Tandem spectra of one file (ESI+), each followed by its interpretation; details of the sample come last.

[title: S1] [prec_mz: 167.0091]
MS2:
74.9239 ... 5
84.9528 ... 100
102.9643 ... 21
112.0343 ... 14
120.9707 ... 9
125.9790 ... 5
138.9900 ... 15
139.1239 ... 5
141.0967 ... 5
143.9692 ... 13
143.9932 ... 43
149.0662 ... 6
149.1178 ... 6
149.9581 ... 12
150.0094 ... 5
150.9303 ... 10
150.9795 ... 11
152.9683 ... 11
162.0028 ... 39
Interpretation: Reads as inorganic or metal-containing ion. (p = 0.80). RT = 12.3 min

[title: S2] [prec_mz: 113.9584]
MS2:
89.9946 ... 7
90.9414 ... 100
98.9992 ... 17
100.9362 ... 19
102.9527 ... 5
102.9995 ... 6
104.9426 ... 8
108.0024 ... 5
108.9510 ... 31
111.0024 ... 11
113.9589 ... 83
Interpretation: Reads as inorganic or metal-containing ion. This scan alone may not settle the call. (p = 0.57). RT = 12.3 min

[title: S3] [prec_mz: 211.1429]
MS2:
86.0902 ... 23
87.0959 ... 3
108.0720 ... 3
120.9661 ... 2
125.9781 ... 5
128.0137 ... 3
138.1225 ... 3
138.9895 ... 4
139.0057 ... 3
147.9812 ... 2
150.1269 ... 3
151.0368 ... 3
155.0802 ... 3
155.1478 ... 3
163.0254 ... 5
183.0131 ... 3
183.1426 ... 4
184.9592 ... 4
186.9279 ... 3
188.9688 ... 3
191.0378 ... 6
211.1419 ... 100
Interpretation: Ion formula probably C11H19N2O2+. This scan alone may not settle the call. RT = 12.4 min

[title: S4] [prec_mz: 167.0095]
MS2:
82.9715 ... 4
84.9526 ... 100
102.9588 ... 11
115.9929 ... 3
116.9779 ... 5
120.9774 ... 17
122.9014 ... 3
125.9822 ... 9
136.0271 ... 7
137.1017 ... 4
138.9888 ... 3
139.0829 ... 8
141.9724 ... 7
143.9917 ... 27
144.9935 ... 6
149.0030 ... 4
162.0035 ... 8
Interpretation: Reads as inorganic or metal-containing ion. (p = 0.80). RT = 12.4 min

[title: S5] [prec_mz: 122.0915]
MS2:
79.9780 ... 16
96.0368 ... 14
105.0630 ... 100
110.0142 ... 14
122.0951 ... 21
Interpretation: Ion formula probably C3H12N3O2+. This scan alone may not settle the call. RT = 12.4 min

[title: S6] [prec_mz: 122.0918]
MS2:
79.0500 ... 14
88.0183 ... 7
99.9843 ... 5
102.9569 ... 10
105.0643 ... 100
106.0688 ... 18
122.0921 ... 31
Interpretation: Ion formula probably C3H12N3O2+. This scan alone may not settle the call. (p = 0.63). RT = 12.4 min.
Fragment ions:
- 105.0643 C3H9N2O2+ (NH3 lost)
- 122.0921 precursor

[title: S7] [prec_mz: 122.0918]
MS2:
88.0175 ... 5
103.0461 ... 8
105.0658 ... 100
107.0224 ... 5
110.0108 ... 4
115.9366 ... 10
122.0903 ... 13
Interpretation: Ion formula probably C3H12N3O2+. This scan alone may not settle the call. (p = 0.64). RT = 12.5 min.
Fragment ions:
- 105.0658 C3H9N2O2+ (NH3 lost)

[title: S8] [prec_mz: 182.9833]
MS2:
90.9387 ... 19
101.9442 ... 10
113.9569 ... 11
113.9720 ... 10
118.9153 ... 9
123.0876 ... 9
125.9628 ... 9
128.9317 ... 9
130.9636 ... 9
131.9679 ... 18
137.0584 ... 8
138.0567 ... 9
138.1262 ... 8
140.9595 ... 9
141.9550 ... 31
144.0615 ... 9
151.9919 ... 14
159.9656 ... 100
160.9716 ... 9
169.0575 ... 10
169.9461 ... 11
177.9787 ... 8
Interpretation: Reads as inorganic or metal-containing ion. This scan alone may not settle the call. (p = 0.77). RT = 12.5 min

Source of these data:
Species named by the depositors: Homo sapiens
Instrument: maXis
Sample metadata: method: C18 reverse phase, positive ESI, maXis Impact HD
Data set: HMP cultures full set
Accession: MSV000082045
